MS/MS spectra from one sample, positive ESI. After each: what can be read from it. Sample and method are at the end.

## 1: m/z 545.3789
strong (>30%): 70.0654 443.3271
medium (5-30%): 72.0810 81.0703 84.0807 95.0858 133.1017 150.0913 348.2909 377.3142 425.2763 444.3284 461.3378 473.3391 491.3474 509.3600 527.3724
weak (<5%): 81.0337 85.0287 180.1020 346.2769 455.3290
Likely formula C28H52N2O8 ([M+H]+, ion C28H53N2O8+). (p = 0.82). It comes off at 269 s.
Peaks:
- 70.0654 C4H8N+
- 72.0810 C4H10N+
- 81.0703 C6H9+
- 84.0807 C5H10N+
- 95.0858 C7H11+
- 133.1017 C10H13+
- 150.0913 C9H12NO+
- 348.2909 C22H38NO2+
- 425.2763 C23H39NO6+•
- 443.3271 C27H43N2O3+
- 461.3378 C27H45N2O4+ (CH8O4 lost)
- 473.3391 C28H45N2O4+ (H8O4 lost)
- 491.3474 C28H47N2O5+ (3 H2O lost)
- 509.3600 C28H49N2O6+ (2 H2O lost)

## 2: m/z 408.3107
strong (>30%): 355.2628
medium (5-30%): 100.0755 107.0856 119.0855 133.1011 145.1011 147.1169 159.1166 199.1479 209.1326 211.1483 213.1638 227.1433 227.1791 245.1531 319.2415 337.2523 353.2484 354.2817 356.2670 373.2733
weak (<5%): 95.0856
[M+NH4]+ of C24H38O4; a weak lead is 7alpha-hydroxy-3-oxo-5beta-cholan-24-oate, CC(CCC(=O)O)C1CCC2C3C(O)CC4CC(=O)CCC4(C)C3CCC12C or something close to it. Likely class: Steroids and steroid derivatives. (p = 0.67). It comes off at 272 s.
Chance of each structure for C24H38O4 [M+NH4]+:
- Apocholic acid, CC(CCC(=O)O)C1CCC2=C3CCC4CC(O)CCC4(C)C3CC(O)C21C (30%)
- 7alpha-hydroxy-3-oxo-5beta-cholan-24-oate, CC(CCC(=O)O)C1CCC2C3C(O)CC4CC(=O)CCC4(C)C3CCC12C (12%)
- something else (58%)
Peaks:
- 95.0856 C7H11+
- 107.0856 C8H11+
- 119.0855 C9H11+
- 133.1011 C10H13+
- 145.1011 C11H13+
- 147.1169 C11H15+
- 159.1166 C12H15+
- 199.1479 C15H19+
- 209.1326 C16H17+
- 211.1483 C16H19+
- 213.1638 C16H21+
- 319.2415 C24H31+ (H11NO4 lost)
- 337.2523 C24H33O+ (H9NO3 lost)
- 355.2628 C24H35O2+ (2 H2O + NH3 lost)
- 373.2733 C24H37O3+ (H2O + NH3 lost)

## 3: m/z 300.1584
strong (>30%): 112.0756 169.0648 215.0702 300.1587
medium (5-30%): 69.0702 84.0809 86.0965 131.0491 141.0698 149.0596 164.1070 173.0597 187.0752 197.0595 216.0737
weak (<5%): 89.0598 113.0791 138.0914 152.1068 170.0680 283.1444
[M+H]+ of C18H21NO3; best candidate, uncertain: O=C(C=CC=CC=Cc1ccc(O)c(O)c1)N1CCCCC1. (p = 0.56). It comes off at 271 s.
Chance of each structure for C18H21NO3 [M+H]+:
- O=C(C=CC=CC=Cc1ccc(O)c(O)c1)N1CCCCC1 (56%)
- something else (44%)
Peaks:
- 69.0702 C5H9+
- 84.0809 C5H10N+
- 86.0965 C5H12N+
- 112.0756 C6H10NO+
- 131.0491 C9H7O+
- 141.0698 C11H9+
- 149.0596 C9H9O2+
- 164.1070 C10H14NO+
- 169.0648 C12H9O+
- 173.0597 C11H9O2+
- 187.0752 C12H11O2+
- 197.0595 C13H9O2+
- 215.0702 C13H11O3+ (C5H11N lost)
- 300.1587 precursor

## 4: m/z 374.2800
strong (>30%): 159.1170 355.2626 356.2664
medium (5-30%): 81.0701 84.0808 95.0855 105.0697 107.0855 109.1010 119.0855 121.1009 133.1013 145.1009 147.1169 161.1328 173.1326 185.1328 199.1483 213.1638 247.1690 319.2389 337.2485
Low-mass fragments fit 173.1326 C13H17+, 161.1328 C12H17+, 159.1170 C12H15+, 147.1169 C11H15+, 145.1009 C11H13+, 133.1013 C10H13+, 121.1009 C9H13+, 119.0855 C9H11+, 109.1010 C8H13+, 107.0855 C8H11+, 105.0697 C8H9+, 95.0855 C7H11+, 84.0808 C5H10N+, 81.0701 C6H9+. It comes off at 275 s.

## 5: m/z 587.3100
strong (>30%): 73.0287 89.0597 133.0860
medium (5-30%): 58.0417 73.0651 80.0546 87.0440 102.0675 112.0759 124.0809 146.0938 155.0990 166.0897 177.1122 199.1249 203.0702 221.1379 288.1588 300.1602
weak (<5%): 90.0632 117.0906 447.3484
Low-mass fragments fit 133.0860 C6H13O3+, 112.0759 C6H10NO+, 89.0597 C4H9O2+, 87.0440 C4H7O2+, 73.0651 C4H9O+, 73.0287 C3H5O2+. It comes off at 275 s.

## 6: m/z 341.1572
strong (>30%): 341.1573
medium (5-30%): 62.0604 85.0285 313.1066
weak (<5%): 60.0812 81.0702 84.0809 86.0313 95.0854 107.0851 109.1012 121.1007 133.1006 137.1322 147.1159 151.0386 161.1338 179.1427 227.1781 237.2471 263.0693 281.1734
Low-mass fragments fit 137.1322 C10H17+, 121.1007 C9H13+, 109.1012 C8H13+, 95.0854 C7H11+, 85.0285 C4H5O2+, 84.0809 C5H10N+, 81.0702 C6H9+, 62.0604 C2H8NO+, 60.0812 C3H10N+. It comes off at 269 s.

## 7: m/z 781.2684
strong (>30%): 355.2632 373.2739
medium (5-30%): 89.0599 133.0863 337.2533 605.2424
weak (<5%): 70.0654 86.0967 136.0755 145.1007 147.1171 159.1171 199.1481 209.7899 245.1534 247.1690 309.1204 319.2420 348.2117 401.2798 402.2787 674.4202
Likely formula C39H42N4O12 ([M+Na]+, ion C39H42N4NaO12+). Likely class: Tetrapyrroles and derivatives. Another ion of the same compound would help confirm this. (p = 0.78). It comes off at 272 s.
Peaks:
- 70.0654 C4H8N+
- 89.0599 C4H9O2+
- 133.0863 C6H13O3+
- 136.0755 C8H10NO+
- 159.1171 C12H15+
- 319.2420 C24H31+
- 337.2533 C24H33O+
- 355.2632 C24H35O2+

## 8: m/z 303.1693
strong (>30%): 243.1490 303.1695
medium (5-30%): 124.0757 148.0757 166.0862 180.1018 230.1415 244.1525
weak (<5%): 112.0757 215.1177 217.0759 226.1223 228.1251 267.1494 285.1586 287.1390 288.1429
[M+H]+ of C17H22N2O3; a weak lead is CCC1=C(C)C(=O)NC1=Cc1[nH]c(C)c(CCC(=O)O)c1C or something close to it. Likely class: Tetrapyrroles and derivatives. (p = 0.52). It comes off at 273 s.
Chance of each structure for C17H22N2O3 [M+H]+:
- CCC1=C(C)C(=O)NC1=Cc1[nH]c(C)c(CCC(=O)O)c1C (29%)
- CCC1=C(CC)C(=Cc2[nH]cc(CCC(=O)O)c2C)NC1=O (5%)
- CCC1=C(C)C(=O)NC1=Cc1cc(C)c(CCCC(=O)O)[nH]1 (4%)
- something else (62%)
Peaks:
- 124.0757 C7H10NO+
- 148.0757 C9H10NO+
- 166.0862 C9H12NO2+
- 180.1018 C10H14NO2+
- 243.1490 C15H19N2O+ (C2H4O2 lost)
- 285.1586 C17H21N2O2+ (H2O lost)
- 303.1695 precursor

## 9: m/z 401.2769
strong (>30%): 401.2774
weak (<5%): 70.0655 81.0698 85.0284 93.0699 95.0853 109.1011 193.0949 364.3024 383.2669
Tentative composition C22H38N2NaO3+. (p = 0.79). It comes off at 272 s.
Peaks:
- 70.0655 C4H8N+
- 81.0698 C6H9+
- 85.0284 C4H5O2+
- 93.0699 C7H9+
- 95.0853 C7H11+
- 109.1011 C8H13+
- 193.0949 C8H14N2NaO2+
- 383.2669 C22H36N2NaO2+ (H2O lost)
- 401.2774 precursor

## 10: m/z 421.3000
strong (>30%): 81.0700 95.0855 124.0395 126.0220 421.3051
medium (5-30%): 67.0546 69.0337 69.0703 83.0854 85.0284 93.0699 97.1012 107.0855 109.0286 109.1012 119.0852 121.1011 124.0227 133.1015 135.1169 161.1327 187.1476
Low-mass fragments fit 161.1327 C12H17+, 135.1169 C10H15+, 133.1015 C10H13+, 124.0395 C6H6NO2+, 121.1011 C9H13+, 119.0852 C9H11+, 109.1012 C8H13+, 109.0286 C6H5O2+, 107.0855 C8H11+, 97.1012 C7H13+, 95.0855 C7H11+, 93.0699 C7H9+, 85.0284 C4H5O2+, 83.0854 C6H11+, 81.0700 C6H9+, 69.0703 C5H9+, 69.0337 C4H5O+, 67.0546 C5H7+. It comes off at 273 s.

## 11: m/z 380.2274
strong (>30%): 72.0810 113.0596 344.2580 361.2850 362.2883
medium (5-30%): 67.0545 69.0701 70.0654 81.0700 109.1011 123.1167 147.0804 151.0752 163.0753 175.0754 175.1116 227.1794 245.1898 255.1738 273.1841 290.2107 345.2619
Low-mass fragments fit 123.1167 C9H15+, 113.0596 C6H9O2+, 109.1011 C8H13+, 81.0700 C6H9+, 72.0810 C4H10N+, 70.0654 C4H8N+, 69.0701 C5H9+, 67.0545 C5H7+. It comes off at 271 s.

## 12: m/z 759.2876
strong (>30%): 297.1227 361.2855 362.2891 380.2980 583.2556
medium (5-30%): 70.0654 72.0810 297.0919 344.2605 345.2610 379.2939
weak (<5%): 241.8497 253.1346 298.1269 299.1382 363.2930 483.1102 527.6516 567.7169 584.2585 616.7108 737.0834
The ion is C39H43N4O12+. This scan alone may not settle the call. It comes off at 272 s.

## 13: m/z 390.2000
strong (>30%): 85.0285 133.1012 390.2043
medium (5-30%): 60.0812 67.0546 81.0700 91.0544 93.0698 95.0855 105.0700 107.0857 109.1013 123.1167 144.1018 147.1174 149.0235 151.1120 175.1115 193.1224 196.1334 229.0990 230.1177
Low-mass fragments fit 151.1120 C10H15O+, 147.1174 C11H15+, 144.1018 C7H14NO2+, 133.1012 C10H13+, 123.1167 C9H15+, 109.1013 C8H13+, 107.0857 C8H11+, 105.0700 C8H9+, 95.0855 C7H11+, 93.0698 C7H9+, 91.0544 C7H7+, 85.0285 C4H5O2+, 81.0700 C6H9+, 67.0546 C5H7+, 60.0812 C3H10N+. It comes off at 268 s.

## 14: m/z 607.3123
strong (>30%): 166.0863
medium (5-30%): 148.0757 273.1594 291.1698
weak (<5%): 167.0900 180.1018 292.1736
Tentative composition C33H43N4O7+. Likely class: Tetrapyrroles and derivatives. (p = 0.88). It comes off at 269 s.
Peaks:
- 148.0757 C9H10NO+
- 166.0863 C9H12NO2+
- 273.1594 C16H21N2O2+
- 291.1698 C16H23N2O3+

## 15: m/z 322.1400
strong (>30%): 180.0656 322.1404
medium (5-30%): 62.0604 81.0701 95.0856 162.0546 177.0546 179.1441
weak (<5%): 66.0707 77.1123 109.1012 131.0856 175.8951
Low-mass fragments fit 131.0856 C10H11+, 109.1012 C8H13+, 95.0856 C7H11+, 81.0701 C6H9+, 62.0604 C2H8NO+. Ranked ion formulas (unconfirmed): C15H20N3O5+ 0.18. It comes off at 271 s.

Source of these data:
Organism or sample type: Homo sapiens
Acquired on: Q Exactive
Preparation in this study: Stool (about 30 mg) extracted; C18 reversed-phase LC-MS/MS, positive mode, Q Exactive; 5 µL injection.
Material: feces
Method: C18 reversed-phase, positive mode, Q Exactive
Clinical group: inflammatory bowel disease
Study: SEED - Hyperbaric
Repository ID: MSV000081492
